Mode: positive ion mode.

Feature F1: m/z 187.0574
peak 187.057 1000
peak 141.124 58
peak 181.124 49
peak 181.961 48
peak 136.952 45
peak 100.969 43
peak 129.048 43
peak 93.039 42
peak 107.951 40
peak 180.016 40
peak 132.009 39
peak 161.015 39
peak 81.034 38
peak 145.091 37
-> Tentative composition C6H12NaO5+. Another ion of the same compound would help confirm this. RT = 43 s

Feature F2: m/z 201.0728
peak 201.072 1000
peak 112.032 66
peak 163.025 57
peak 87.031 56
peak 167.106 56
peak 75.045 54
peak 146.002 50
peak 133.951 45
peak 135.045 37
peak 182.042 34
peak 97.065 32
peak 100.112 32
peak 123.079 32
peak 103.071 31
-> Reads as inorganic or metal-containing ion. This scan alone may not settle the call. RT = 33 s

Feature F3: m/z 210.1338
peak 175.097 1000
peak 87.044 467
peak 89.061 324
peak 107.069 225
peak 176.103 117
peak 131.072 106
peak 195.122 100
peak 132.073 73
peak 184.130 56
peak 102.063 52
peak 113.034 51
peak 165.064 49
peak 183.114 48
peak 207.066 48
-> Tentative composition C8H20NO5+. This spectrum alone may not be enough to confirm it. RT = 38 s.
Peak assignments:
- 87.044 = C4H7O2+
- 107.069 = C4H11O3+
- 175.097 = C8H15O4+ (loss of H2O + NH3)
Possible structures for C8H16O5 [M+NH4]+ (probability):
- 12% 2-[2-[2-(2-hydroxyethoxy)ethoxy]ethoxy]acetaldehyde, O=CCOCCOCCOCCO
- 4% 1,4,7,10-tetraoxacyclododecan-2-ol, OC1COCCOCCOCCO1
- 4% 2-[2-(2-hydroxyethoxy)ethoxy]ethyl acetate, CC(=O)OCCOCCOCCO
- 80% none of these

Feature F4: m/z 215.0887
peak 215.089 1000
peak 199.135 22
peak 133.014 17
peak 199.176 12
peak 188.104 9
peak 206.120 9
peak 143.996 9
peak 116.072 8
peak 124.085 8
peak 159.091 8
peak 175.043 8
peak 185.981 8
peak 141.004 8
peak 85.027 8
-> Tentative composition C8H16NaO5+. Another ion of the same compound would help confirm this. RT = 41 s

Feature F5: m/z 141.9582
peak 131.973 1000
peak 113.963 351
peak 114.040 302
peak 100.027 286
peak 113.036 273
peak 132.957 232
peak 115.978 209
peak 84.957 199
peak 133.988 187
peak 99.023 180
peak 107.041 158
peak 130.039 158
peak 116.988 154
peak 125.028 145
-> Mass differences fit CO to 113.963. RT = 32 s

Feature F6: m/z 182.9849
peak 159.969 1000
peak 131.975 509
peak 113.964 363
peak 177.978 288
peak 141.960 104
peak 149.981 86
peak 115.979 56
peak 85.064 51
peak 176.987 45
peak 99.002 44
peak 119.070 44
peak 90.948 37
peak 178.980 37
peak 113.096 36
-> Reads as inorganic or metal-containing ion. RT = 32 s

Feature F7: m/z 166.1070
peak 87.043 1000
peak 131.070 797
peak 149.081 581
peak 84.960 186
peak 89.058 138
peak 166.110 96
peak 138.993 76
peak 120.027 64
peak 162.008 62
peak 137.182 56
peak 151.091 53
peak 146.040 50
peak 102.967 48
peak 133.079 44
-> Mass differences fit NH3 to 149.081, H2O + NH3 to 131.070. Ranked ion formulas (unconfirmed): C6H16NO4+ (score 0.91, explains 39%). Under C6H16NO4+: fragment formulas: 149.081 C6H13O4+, 131.070 C6H11O3+, 87.043 C4H7O2+. RT = 35 s

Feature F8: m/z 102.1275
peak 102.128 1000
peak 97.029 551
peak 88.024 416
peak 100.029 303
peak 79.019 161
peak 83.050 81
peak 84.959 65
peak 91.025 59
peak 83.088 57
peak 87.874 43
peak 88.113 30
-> Tentative composition C6H16N+. This scan alone may not settle the call. Some main peaks are unassigned, so the spectrum may be mixed. RT = 54 s

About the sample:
Instrument: maXis
Run details: run type: blank
Data set: AMG 500 09202016
Tags: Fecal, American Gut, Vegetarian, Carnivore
